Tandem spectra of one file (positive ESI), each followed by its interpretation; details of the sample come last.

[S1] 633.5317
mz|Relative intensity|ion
105.034|5.1|C7H5O+
121.102|2.3|
149.061|100.0|C9H9O2+
150.064|11.7|
245.228|5.1|C18H29+
263.238|5.1|C18H31O+
281.247|9.2|C18H33O2+
283.027|5.2|
299.261|8.7|C18H35O3+
315.123|3.2|
317.140|2.1|
317.169|2.6|
319.190|5.0|
321.204|2.1|
334.098|6.1|
337.106|21.0|
338.107|4.0|
369.043|2.1|
407.060|2.0|
631.401|2.5|
Interpretation: Best ion formula, uncertain: C36H73O8+. Estimated probability 0.67. RT 6.1 min.
Ranked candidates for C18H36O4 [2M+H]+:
- 9,10-Dihydroxystearic acid, CCCCCCCCC(O)C(O)CCCCCCCC(=O)O, p=0.30
- other, p=0.70

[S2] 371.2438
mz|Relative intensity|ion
79.055|10.0|C6H7+
83.086|13.7|C6H11+
93.070|6.5|C7H9+
97.101|49.0|C7H13+
105.034|49.1|C7H5O+
107.086|8.6|C8H11+
109.102|17.8|C8H13+
125.097|45.9|C8H13O+
126.100|6.2|
127.111|16.4|C8H15O+
135.082|8.2|C9H11O+
149.060|100.0|C9H9O2+
153.092|8.6|C9H13O2+
171.102|9.6|C9H15O3+
189.113|23.4|C9H17O4+
197.015|8.2|
215.023|7.8|
227.058|20.8|
227.128|12.3|C12H19O4+
245.070|39.1|
246.078|7.8|
263.081|43.1|
267.059|9.5|
285.067|9.7|
301.097|6.5|
319.100|13.9|
369.261|8.7|
371.247|14.6|precursor
Interpretation: Best ion formula, uncertain: C20H35O6+. This ion alone may not settle the call. Estimated probability 0.66. RT 6.2 min.

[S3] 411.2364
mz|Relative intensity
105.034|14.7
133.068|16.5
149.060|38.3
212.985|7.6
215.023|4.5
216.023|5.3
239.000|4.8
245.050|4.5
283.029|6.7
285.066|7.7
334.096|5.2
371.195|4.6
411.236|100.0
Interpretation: Ion formula C20H36NaO7+; adduct and structure open. This ion alone may not settle the call. RT 6.2 min.

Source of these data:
Sample origin: Homo sapiens
Instrument: maXis
Preparation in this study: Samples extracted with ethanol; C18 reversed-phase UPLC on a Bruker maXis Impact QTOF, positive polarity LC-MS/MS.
Method: C18 RP-UPLC maXis Impact positive mode
Material: oral cavity swab
Clinical group: healthy late preterm infant
